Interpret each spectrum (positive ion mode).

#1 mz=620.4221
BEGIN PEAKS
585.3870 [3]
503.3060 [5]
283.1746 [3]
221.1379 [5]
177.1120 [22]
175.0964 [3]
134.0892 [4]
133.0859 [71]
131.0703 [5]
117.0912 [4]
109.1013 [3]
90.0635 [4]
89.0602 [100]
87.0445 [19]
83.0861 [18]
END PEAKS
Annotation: Ion formula probably C28H62NO13+. Estimated probability 0.51. RT = 190 s.
Annotated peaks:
- 503.3060 = C22H47O12+
- 221.1379 = C10H21O5+
- 177.1120 = C8H17O4+
- 133.0859 = C6H13O3+
- 131.0703 = C6H11O3+
- 89.0602 = C4H9O2+
- 87.0445 = C4H7O2+
- 83.0861 = C6H11+

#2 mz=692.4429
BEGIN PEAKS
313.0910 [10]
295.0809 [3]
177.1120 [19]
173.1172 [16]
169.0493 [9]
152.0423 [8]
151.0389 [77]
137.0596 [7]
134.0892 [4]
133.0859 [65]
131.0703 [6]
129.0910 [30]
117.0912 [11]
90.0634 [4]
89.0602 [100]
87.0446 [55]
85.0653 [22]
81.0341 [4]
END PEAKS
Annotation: Ion C31H66NO15+, likely [M+NH4]+ of C31H62O15; structure open. Estimated probability 0.82. RT = 190 s.
Chance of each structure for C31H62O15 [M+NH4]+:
- 37% C=CCOCCOCCOCCOCCOCCOCCOCCOCCOCCOCCOCCOCCOCCOCCO
- 3% C=C(C)OCCOCCOCCOCCOCCOCCOCCOCCOCCOCCOCCOCCOCCOCCO (in silico)
- 60% none of these
Annotated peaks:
- 177.1120 = C8H17O4+
- 173.1172 = C9H17O3+
- 169.0493 = C8H9O4+
- 151.0389 = C8H7O3+
- 137.0596 = C8H9O2+
- 133.0859 = C6H13O3+
- 131.0703 = C6H11O3+
- 129.0910 = C7H13O2+
- 117.0912 = C6H13O2+
- 89.0602 = C4H9O2+
- 87.0446 = C4H7O2+
- 85.0653 = C5H9O+

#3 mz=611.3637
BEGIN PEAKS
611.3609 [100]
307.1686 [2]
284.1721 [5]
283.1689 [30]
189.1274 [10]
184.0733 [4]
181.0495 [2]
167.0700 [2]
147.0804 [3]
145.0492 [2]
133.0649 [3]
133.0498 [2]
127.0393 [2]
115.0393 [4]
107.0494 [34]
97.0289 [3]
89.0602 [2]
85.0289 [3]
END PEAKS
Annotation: Ion C27H56NaO13+, likely [M+Na]+ of C27H56O13; structure open. Likely class: Organooxygen compounds. This ion alone may not settle the call. Estimated probability 0.87. RT = 191 s.
Annotated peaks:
- 611.3609 = C27H56NaO13+ (precursor)
- 307.1686 = C21H23O2+
- 283.1689 = C19H23O2+
- 189.1274 = C13H17O+
- 184.0733 = C9H12O4+•
- 181.0495 = C9H9O4+
- 167.0700 = C9H11O3+
- 147.0804 = C10H11O+
- 145.0492 = C6H9O4+
- 133.0649 = C9H9O+
- 133.0498 = C5H9O4+
- 127.0393 = C6H7O3+
- 115.0393 = C5H7O3+
- 107.0494 = C7H7O+
- 97.0289 = C5H5O2+
- 89.0602 = C4H9O2+
- 85.0289 = C4H5O2+

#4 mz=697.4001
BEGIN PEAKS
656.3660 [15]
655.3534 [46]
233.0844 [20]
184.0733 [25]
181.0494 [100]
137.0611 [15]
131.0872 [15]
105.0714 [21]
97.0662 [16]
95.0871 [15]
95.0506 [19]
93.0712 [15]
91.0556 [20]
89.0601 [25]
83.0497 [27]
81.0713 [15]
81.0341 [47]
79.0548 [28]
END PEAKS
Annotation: Ion formula probably C31H62NaO15+. This ion alone may not settle the call. Estimated probability 0.72. RT = 192 s.
Annotated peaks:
- 655.3534 = C28H56NaO15+ loss of C3H6
- 184.0733 = C9H12O4+•
- 181.0494 = C9H9O4+
- 89.0601 = C4H9O2+
- 83.0497 = C5H7O+
- 81.0341 = C5H5O+
- 79.0548 = C6H7+

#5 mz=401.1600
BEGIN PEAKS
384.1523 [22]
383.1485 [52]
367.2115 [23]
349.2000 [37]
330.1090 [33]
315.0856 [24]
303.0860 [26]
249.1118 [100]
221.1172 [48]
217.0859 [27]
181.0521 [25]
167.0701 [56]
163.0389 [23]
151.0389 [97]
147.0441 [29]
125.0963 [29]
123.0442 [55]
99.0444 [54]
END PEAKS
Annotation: Ion formula probably C22H25O7+. This scan alone may not settle the call. Estimated probability 0.78. RT = 192 s.
Annotated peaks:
- 383.1485 = C22H23O6+ loss of H2O
- 303.0860 = C16H15O6+ loss of C6H10O
- 249.1118 = C14H17O4+
- 221.1172 = C13H17O3+
- 217.0859 = C13H13O3+
- 167.0701 = C9H11O3+
- 163.0389 = C9H7O3+
- 151.0389 = C8H7O3+
- 147.0441 = C9H7O2+
- 125.0963 = C8H13O+
- 123.0442 = C7H7O2+
- 99.0444 = C5H7O2+

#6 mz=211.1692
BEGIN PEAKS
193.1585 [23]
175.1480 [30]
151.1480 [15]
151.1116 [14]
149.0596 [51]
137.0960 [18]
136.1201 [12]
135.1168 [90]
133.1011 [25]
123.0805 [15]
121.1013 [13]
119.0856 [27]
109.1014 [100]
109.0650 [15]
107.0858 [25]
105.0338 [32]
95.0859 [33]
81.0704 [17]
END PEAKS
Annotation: Ion C13H23O2+, likely [M+H]+ of C13H22O2; structure open. Estimated probability 0.82. RT = 194 s.
Annotated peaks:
- 193.1585 = C13H21O+ loss of H2O
- 175.1480 = C13H19+ loss of 2 H2O
- 151.1480 = C11H19+ loss of C2H4O2
- 151.1116 = C10H15O+ loss of C3H8O
- 137.0960 = C9H13O+ loss of C4H10O
- 135.1168 = C10H15+ loss of C3H8O2
- 133.1011 = C10H13+ loss of C3H10O2
- 123.0805 = C8H11O+ loss of C5H12O
- 121.1013 = C9H13+ loss of C4H10O2
- 109.1014 = C8H13+
- 109.0650 = C7H9O+
- 107.0858 = C8H11+
- 95.0859 = C7H11+
- 81.0704 = C6H9+

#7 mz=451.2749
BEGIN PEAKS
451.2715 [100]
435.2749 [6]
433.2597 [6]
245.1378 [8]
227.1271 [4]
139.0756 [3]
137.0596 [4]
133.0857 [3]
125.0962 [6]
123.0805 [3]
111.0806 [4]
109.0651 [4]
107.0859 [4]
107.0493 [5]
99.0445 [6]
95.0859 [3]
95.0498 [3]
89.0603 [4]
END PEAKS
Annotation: Small ions: 125.0962 C8H13O+, 123.0805 C8H11O+, 111.0806 C7H11O+, 109.0651 C7H9O+, 107.0859 C8H11+, 107.0493 C7H7O+, 99.0445 C5H7O2+, 95.0859 C7H11+, 95.0498 C6H7O+, 89.0603 C4H9O2+. RT = 195 s

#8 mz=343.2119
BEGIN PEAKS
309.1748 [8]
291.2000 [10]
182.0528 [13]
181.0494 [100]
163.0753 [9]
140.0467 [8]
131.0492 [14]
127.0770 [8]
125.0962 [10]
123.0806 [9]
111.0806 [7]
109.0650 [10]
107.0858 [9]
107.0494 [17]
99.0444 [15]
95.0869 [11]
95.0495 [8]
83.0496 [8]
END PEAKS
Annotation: Ion C18H31O6+, likely [M+H]+ of C18H30O6; structure open. This scan alone may not settle the call. Estimated probability 0.72. RT = 196 s.
Annotated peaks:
- 181.0494 = C9H9O4+
- 163.0753 = C10H11O2+
- 131.0492 = C9H7O+
- 125.0962 = C8H13O+
- 123.0806 = C8H11O+
- 111.0806 = C7H11O+
- 109.0650 = C7H9O+
- 107.0858 = C8H11+
- 107.0494 = C7H7O+
- 99.0444 = C5H7O2+
- 95.0495 = C6H7O+
- 83.0496 = C5H7O+

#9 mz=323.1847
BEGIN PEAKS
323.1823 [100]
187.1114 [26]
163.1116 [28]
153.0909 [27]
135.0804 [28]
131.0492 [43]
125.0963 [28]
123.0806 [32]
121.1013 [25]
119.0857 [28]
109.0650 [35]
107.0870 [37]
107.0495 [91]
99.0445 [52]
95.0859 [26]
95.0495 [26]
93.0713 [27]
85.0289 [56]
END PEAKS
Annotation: Candidate ion formulas, none certain: C18H27O5+ (score 0.78, explains 90%). Under C18H27O5+: main product ions: 187.1114 C13H15O+, 163.1116 C11H15O+, 153.0909 C9H13O2+, 135.0804 C9H11O+, 131.0492 C9H7O+, 125.0963 C8H13O+, 123.0806 C8H11O+, 121.1013 C9H13+, 119.0857 C9H11+, 109.0650 C7H9O+, 107.0495 C7H7O+, 99.0445 C5H7O2+, 95.0859 C7H11+, 95.0495 C6H7O+, 85.0289 C4H5O2+. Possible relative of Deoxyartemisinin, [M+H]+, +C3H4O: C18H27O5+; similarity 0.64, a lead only. RT = 196 s

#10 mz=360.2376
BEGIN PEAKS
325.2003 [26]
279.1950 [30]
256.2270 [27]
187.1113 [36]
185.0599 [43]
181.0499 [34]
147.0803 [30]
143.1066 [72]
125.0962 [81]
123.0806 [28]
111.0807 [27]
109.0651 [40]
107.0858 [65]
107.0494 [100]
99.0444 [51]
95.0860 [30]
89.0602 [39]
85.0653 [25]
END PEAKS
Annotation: Ion C18H34NO6+, likely [M+H]+ of C18H33NO6; structure open. Estimated probability 0.85. RT = 197 s.
Annotated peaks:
- 325.2003 = C18H29O5+ loss of H2O + NH3
- 279.1950 = C17H27O3+ loss of CH7NO3
- 256.2270 = C15H30NO2+
- 187.1113 = C13H15O+
- 185.0599 = C12H9O2+
- 181.0499 = C9H9O4+
- 147.0803 = C10H11O+
- 143.1066 = C8H15O2+
- 125.0962 = C8H13O+
- 123.0806 = C8H11O+
- 111.0807 = C7H11O+
- 109.0651 = C7H9O+
- 107.0858 = C8H11+
- 107.0494 = C7H7O+
- 99.0444 = C5H7O2+
- 95.0860 = C7H11+
- 89.0602 = C4H9O2+
- 85.0653 = C5H9O+

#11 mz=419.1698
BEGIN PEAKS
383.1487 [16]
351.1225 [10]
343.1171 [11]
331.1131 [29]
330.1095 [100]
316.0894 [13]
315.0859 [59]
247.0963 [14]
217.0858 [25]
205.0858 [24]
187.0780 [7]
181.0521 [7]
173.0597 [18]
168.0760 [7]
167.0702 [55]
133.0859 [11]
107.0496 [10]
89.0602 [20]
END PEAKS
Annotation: [M+H]+ of C22H26O8; probably syringaresinol, COc1cc(C2OCC3C(c4cc(OC)c(O)c(OC)c4)OCC23)cc(OC)c1O or a near isomer. Estimated probability 0.79. RT = 198 s.
Chance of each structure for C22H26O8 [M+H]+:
- 33% syringaresinol, COc1cc(C2OCC3C(c4cc(OC)c(O)c(OC)c4)OCC23)cc(OC)c1O
- 67% none of these
Annotated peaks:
- 383.1487 = C22H23O6+ loss of 2 H2O
- 351.1225 = C21H19O5+ loss of CH8O3
- 343.1171 = C19H19O6+ loss of C3H8O2
- 330.1095 = C18H18O6+•
- 315.0859 = C17H15O6+
- 247.0963 = C14H15O4+
- 217.0858 = C13H13O3+
- 205.0858 = C12H13O3+
- 173.0597 = C11H9O2+
- 167.0702 = C9H11O3+
- 133.0859 = C6H13O3+
- 107.0496 = C7H7O+
- 89.0602 = C4H9O2+

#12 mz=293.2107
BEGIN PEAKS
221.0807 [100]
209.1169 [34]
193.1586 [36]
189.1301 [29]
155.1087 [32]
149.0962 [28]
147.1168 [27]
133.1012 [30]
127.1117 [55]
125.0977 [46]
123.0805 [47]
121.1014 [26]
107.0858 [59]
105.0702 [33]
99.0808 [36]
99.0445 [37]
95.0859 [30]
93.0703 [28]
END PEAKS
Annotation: Composition C18H29O3+; not identified further. Estimated probability 1.00. RT = 198 s.
Annotated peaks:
- 209.1169 = C12H17O3+ loss of C6H12
- 193.1586 = C13H21O+
- 149.0962 = C10H13O+
- 147.1168 = C11H15+
- 133.1012 = C10H13+
- 127.1117 = C8H15O+
- 123.0805 = C8H11O+
- 121.1014 = C9H13+
- 107.0858 = C8H11+
- 105.0702 = C8H9+
- 99.0808 = C6H11O+
- 99.0445 = C5H7O2+
- 95.0859 = C7H11+
- 93.0703 = C7H9+

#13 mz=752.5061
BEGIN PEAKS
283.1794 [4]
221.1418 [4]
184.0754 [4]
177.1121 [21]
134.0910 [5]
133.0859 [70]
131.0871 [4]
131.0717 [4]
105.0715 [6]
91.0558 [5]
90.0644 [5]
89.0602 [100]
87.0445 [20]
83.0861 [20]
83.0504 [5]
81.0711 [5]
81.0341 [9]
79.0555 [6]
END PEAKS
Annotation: Small ions: 133.0859 C6H13O3+, 89.0602 C4H9O2+, 87.0445 C4H7O2+, 83.0861 C6H11+, 81.0341 C5H5O+. RT = 200 s

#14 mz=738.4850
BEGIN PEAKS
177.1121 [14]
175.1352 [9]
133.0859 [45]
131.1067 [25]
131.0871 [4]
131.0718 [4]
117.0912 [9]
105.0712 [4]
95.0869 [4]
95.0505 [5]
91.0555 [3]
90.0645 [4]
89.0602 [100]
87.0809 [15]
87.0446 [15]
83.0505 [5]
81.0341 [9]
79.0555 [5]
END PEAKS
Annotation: Ion C33H72NO16+, likely [M+NH4]+ of C33H68O16; structure open. Likely class: Organooxygen compounds. Estimated probability 0.85. RT = 200 s.
Chance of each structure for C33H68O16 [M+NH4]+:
- 18% CCCOCCOCCOCCOCCOCCOCCOCCOCCOCCOCCOCCOCCOCCOCCOCCO
- 3% CC(C)OCCOCCOCCOCCOCCOCCOCCOCCOCCOCCOCCOCCOCCOCCOCCO (in silico)
- 79% none of these
Annotated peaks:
- 177.1121 = C8H17O4+
- 133.0859 = C6H13O3+
- 131.1067 = C7H15O2+
- 117.0912 = C6H13O2+
- 89.0602 = C4H9O2+
- 87.0809 = C5H11O+
- 87.0446 = C4H7O2+
- 81.0341 = C5H5O+

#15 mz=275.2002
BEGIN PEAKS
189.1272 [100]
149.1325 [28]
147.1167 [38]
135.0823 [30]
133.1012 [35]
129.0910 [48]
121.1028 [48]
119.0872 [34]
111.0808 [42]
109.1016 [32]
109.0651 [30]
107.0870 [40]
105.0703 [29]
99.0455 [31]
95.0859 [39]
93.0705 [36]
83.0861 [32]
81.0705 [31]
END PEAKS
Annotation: Small ions: 149.1325 C11H17+, 147.1167 C11H15+, 133.1012 C10H13+, 129.0910 C7H13O2+, 111.0808 C7H11O+, 109.1016 C8H13+, 109.0651 C7H9O+, 105.0703 C8H9+, 95.0859 C7H11+, 93.0705 C7H9+, 83.0861 C6H11+, 81.0705 C6H9+. RT = 200 s

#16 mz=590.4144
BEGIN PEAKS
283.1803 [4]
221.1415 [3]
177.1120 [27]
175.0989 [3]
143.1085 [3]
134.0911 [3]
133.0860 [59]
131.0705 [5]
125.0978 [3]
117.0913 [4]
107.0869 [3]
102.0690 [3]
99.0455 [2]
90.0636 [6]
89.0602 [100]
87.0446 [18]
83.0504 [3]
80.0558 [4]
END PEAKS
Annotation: Small ions: 133.0860 C6H13O3+, 89.0602 C4H9O2+, 87.0446 C4H7O2+. RT = 201 s

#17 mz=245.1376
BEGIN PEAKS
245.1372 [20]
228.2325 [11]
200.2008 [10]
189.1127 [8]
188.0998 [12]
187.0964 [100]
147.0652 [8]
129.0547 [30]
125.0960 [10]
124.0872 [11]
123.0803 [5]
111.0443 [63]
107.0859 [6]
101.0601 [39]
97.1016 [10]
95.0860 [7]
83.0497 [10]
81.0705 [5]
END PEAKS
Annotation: Composition C12H21O5+; not identified further. This scan alone may not settle the call. Estimated probability 0.91. RT = 202 s.
Annotated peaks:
- 245.1372 = C12H21O5+ (precursor)
- 189.1127 = C9H17O4+ loss of C3H4O
- 187.0964 = C9H15O4+ loss of C3H6O
- 147.0652 = C6H11O4+ loss of C6H10O
- 129.0547 = C6H9O3+
- 125.0960 = C8H13O+
- 123.0803 = C8H11O+
- 111.0443 = C6H7O2+
- 107.0859 = C8H11+
- 101.0601 = C5H9O2+
- 97.1016 = C7H13+
- 95.0860 = C7H11+
- 83.0497 = C5H7O+
- 81.0705 = C6H9+

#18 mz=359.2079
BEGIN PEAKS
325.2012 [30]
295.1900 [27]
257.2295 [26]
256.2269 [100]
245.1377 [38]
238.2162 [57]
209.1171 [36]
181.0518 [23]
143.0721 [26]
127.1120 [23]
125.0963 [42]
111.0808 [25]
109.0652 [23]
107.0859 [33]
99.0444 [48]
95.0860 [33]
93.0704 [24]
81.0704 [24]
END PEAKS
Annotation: Small ions: 127.1120 C8H15O+, 125.0963 C8H13O+, 111.0808 C7H11O+, 109.0652 C7H9O+, 107.0859 C8H11+, 99.0444 C5H7O2+, 95.0860 C7H11+, 93.0704 C7H9+, 81.0704 C6H9+. RT = 203 s

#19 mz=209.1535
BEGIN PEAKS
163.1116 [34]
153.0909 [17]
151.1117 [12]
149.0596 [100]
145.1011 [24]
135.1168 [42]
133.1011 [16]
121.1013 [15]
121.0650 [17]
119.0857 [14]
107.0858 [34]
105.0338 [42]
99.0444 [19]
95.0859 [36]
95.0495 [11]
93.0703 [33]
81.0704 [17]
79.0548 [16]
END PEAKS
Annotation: Ion C13H21O2+, likely [M+H]+ of C13H20O2; structure open. Estimated probability 0.82. RT = 204 s.
Chance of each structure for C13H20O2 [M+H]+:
- 9% CC(=O)C=CC12OC1(C)CCCC2(C)C
- 6% CC1=CC(=O)CC(C)(C)C1C=CC(C)O
- 85% none of these
Annotated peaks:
- 163.1116 = C11H15O+ loss of C2H6O
- 153.0909 = C9H13O2+ loss of C4H8
- 151.1117 = C10H15O+ loss of C3H6O
- 145.1011 = C11H13+ loss of C2H8O2
- 135.1168 = C10H15+ loss of C3H6O2
- 133.1011 = C10H13+ loss of C3H8O2
- 121.1013 = C9H13+ loss of C4H8O2
- 121.0650 = C8H9O+ loss of C5H12O
- 119.0857 = C9H11+ loss of C4H10O2
- 107.0858 = C8H11+
- 105.0338 = C7H5O+
- 99.0444 = C5H7O2+
- 95.0859 = C7H11+
- 95.0495 = C6H7O+
- 93.0703 = C7H9+
- 81.0704 = C6H9+
- 79.0548 = C6H7+

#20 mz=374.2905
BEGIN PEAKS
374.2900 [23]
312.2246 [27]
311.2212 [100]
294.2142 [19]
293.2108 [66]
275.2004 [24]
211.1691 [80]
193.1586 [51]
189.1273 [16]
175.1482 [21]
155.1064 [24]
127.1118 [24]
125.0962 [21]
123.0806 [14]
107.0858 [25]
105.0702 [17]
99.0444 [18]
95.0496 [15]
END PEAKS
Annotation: Ion formula probably C20H40NO5+. This scan alone may not settle the call. Estimated probability 0.87. RT = 205 s.
Annotated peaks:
- 374.2900 = C20H40NO5+ (precursor)
- 311.2212 = C18H31O4+ loss of C2H9NO
- 293.2108 = C18H29O3+ loss of C2H11NO2
- 275.2004 = C18H27O2+ loss of C2H13NO3
- 211.1691 = C13H23O2+
- 193.1586 = C13H21O+
- 189.1273 = C13H17O+
- 175.1482 = C13H19+
- 155.1064 = C9H15O2+
- 127.1118 = C8H15O+
- 125.0962 = C8H13O+
- 123.0806 = C8H11O+
- 107.0858 = C8H11+
- 105.0702 = C8H9+
- 99.0444 = C5H7O2+
- 95.0496 = C6H7O+

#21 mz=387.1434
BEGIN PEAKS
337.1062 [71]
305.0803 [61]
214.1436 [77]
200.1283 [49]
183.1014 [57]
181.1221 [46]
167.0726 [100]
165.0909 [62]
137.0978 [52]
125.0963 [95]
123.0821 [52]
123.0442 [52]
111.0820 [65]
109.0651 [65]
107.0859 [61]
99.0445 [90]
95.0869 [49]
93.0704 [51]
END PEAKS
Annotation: Ion formula probably C21H23O7+. RT = 206 s

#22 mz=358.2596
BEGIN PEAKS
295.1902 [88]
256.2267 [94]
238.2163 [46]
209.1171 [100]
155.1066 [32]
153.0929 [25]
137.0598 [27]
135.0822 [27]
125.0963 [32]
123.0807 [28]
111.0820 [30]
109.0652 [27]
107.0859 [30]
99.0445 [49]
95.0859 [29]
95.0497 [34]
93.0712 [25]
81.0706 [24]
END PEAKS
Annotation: Ion formula probably C19H36NO5+. This scan alone may not settle the call. Estimated probability 0.72. RT = 206 s.
Annotated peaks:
- 295.1902 = C17H27O4+ loss of C2H9NO
- 256.2267 = C15H30NO2+
- 238.2163 = C15H28NO+
- 155.1066 = C9H15O2+
- 137.0598 = C8H9O2+
- 125.0963 = C8H13O+
- 123.0807 = C8H11O+
- 109.0652 = C7H9O+
- 107.0859 = C8H11+
- 99.0445 = C5H7O2+
- 95.0859 = C7H11+
- 95.0497 = C6H7O+
- 81.0706 = C6H9+

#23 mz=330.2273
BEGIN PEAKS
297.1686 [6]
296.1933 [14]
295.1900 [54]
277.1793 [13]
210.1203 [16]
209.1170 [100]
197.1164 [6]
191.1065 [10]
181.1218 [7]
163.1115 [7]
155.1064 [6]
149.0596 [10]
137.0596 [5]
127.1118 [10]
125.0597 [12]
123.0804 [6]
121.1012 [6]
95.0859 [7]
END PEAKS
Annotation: Ion C17H32NO5+, likely [M+NH4]+ of C17H28O5; structure open. Some main peaks are unassigned, so the spectrum may be mixed. RT = 207 s

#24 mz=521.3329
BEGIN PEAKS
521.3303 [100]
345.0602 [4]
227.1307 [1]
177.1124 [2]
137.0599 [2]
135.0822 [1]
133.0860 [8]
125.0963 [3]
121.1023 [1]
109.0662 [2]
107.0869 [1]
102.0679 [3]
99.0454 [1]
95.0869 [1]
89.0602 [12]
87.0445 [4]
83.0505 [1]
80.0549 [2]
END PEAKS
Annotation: Small ions: 133.0860 C6H13O3+, 125.0963 C8H13O+, 89.0602 C4H9O2+, 87.0445 C4H7O2+. RT = 208 s

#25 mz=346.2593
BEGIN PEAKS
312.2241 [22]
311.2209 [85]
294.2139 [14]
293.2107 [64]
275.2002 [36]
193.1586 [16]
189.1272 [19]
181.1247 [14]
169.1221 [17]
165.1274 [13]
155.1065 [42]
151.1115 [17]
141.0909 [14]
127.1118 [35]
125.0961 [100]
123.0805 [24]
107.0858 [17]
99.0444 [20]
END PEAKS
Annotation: Ion C18H36NO5+, likely [M+NH4]+ of C18H32O5; structure open. Estimated probability 0.89. RT = 208 s.
Annotated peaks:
- 293.2107 = C18H29O3+ loss of 2 H2O + NH3
- 275.2002 = C18H27O2+ loss of H9NO3
- 189.1272 = C13H17O+
- 169.1221 = C10H17O2+
- 165.1274 = C11H17O+
- 155.1065 = C9H15O2+
- 151.1115 = C10H15O+
- 141.0909 = C8H13O2+
- 127.1118 = C8H15O+
- 125.0961 = C8H13O+
- 123.0805 = C8H11O+
- 107.0858 = C8H11+
- 99.0444 = C5H7O2+

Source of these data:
Listed for the study as a whole: Homo sapiens, environmental samples
Instrument: Orbitrap (Q-Exactive)
Study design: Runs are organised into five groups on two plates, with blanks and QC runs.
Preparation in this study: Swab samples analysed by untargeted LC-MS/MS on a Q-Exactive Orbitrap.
Material: swab
